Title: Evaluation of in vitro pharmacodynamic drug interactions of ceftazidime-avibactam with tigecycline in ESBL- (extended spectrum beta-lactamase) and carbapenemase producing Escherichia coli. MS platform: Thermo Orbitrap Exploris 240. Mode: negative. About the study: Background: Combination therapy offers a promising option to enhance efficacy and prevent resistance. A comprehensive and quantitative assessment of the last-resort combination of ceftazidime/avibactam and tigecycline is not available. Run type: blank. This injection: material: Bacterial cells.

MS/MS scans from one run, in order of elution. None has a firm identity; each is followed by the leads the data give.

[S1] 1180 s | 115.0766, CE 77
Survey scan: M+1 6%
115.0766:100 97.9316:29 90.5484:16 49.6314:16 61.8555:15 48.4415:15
Ion formula C6H11O2-; adduct and structure open. This scan alone may not settle the call.

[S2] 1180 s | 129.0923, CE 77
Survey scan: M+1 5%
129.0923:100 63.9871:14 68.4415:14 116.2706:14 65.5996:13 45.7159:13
Ion formula probably C7H13O2-. This scan alone may not settle the call.

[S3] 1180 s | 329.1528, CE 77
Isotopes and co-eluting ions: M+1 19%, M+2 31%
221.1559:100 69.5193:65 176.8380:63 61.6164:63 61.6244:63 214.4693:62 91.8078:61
Ion formula probably C17H26ClO4-. Another ion of the same compound would help confirm this. Some main peaks are unassigned, so the spectrum may be mixed.

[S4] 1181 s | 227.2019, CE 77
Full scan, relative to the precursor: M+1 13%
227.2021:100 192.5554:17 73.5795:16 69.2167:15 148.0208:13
Ion formula C14H27O2-; adduct and structure open. This scan alone may not settle the call.

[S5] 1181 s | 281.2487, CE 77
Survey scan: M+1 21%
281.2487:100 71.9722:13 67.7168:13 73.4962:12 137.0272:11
Ion formula C18H33O2-; adduct and structure open. This scan alone may not settle the call.

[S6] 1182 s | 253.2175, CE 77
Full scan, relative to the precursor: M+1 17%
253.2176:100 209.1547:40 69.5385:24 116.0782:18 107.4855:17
Ion formula C16H29O2-; adduct and structure open. This scan alone may not settle the call.

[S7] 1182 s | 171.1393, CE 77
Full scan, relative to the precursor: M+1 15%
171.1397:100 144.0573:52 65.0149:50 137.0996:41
Ion formula C10H19O2-; adduct and structure open. This scan alone may not settle the call.

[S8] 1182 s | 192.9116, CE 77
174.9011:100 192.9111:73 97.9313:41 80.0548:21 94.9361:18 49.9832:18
Likely inorganic or metal-containing ion.

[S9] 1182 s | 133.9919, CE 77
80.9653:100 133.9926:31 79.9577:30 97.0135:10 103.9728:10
[M-H]- of C3H5NO3S, probably 2-cyanoethanesulfonic acid, N#CCCS(=O)(=O)O. This scan alone may not settle the call. The spectrum may be mixed.
Assigned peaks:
80.9653: HO3S- (loss of C3H3N)
133.9926: precursor
Possible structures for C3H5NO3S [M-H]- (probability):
2-cyanoethanesulfonic acid, N#CCCS(=O)(=O)O, p=73%
none of these, p=27%

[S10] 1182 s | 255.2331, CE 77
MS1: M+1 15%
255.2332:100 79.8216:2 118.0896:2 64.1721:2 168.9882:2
Ion formula C16H31O2-; adduct and structure open. This scan alone may not settle the call.

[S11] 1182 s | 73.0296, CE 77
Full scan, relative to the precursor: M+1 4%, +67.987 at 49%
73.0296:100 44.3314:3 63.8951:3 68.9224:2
Ion formula C3H5O2-; adduct and structure open. This scan alone may not settle the call.

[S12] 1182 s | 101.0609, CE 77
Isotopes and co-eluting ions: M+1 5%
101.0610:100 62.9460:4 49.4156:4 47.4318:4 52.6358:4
Ion formula probably C5H9O2-. This scan alone may not settle the call.

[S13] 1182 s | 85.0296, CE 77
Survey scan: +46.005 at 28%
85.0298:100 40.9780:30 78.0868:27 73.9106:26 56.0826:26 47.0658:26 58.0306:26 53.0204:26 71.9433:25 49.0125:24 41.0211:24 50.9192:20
Ion formula C4H5O2-; adduct and structure open. This scan alone may not settle the call. Some main peaks are unassigned, so the spectrum may be mixed.

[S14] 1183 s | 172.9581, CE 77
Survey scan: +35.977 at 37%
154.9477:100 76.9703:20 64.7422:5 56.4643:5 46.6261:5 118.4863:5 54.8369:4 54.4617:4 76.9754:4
Likely inorganic or metal-containing ion. This scan alone may not settle the call.

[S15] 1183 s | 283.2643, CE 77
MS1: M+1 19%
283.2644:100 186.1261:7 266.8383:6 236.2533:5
Ion formula C18H35O2-; adduct and structure open. This scan alone may not settle the call.

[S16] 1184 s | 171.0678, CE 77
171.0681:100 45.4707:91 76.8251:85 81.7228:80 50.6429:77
Ion formula probably C9H7N4-. This scan alone may not settle the call. Some main peaks are unassigned, so the spectrum may be mixed. The spectrum may be mixed.

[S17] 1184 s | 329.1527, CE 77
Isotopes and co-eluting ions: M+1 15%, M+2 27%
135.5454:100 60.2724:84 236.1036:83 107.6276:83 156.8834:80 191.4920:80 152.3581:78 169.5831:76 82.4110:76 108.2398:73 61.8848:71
Ion formula probably C17H26ClO4-. Another ion of the same compound would help confirm this. Some main peaks are unassigned, so the spectrum may be mixed.

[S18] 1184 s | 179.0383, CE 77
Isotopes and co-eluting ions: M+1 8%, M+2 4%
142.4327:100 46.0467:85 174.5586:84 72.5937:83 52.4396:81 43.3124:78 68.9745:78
Ion formula C6H11O4S-; adduct and structure open. This scan alone may not settle the call. Some main peaks are unassigned, so the spectrum may be mixed.

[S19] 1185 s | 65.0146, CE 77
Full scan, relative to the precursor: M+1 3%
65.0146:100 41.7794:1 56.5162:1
Ion formula C3HN2-; adduct and structure open. Possibly formed in the source.

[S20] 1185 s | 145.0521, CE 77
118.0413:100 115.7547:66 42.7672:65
Ion formula C7H5N4-; adduct and structure open. This scan alone may not settle the call. Some main peaks are unassigned, so the spectrum may be mixed.

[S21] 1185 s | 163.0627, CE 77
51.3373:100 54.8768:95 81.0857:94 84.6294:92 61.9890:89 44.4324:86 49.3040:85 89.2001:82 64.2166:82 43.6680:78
Ion formula C7H7N4O-; adduct and structure open. This scan alone may not settle the call. Some main peaks are unassigned, so the spectrum may be mixed. The spectrum may be mixed.

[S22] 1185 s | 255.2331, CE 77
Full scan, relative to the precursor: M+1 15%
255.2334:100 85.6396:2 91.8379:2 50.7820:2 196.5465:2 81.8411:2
Ion formula C16H31O2-; adduct and structure open. This scan alone may not settle the call.

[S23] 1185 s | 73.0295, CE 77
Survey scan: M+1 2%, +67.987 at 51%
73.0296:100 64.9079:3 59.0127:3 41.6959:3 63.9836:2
Ion formula C3H5O2-; adduct and structure open. This scan alone may not settle the call.

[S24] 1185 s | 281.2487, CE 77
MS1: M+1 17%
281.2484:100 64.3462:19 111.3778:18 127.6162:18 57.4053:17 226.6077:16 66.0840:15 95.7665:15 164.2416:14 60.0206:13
Ion formula C18H33O2-; adduct and structure open. This scan alone may not settle the call. Some main peaks are unassigned, so the spectrum may be mixed.

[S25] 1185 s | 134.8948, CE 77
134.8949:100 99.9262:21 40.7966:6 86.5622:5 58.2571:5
Likely inorganic or metal-containing ion. This scan alone may not settle the call.

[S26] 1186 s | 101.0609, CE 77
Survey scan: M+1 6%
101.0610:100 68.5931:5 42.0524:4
Ion formula probably C5H9O2-. This scan alone may not settle the call.

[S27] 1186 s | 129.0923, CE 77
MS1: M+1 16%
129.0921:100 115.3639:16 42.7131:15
Ion formula probably C7H13O2-. This scan alone may not settle the call.

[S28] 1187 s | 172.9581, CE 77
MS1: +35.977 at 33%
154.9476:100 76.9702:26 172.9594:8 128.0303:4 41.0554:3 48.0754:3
Likely inorganic or metal-containing ion.

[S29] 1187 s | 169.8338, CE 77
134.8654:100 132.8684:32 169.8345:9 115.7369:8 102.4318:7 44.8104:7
Likely inorganic or metal-containing ion. This scan alone may not settle the call.
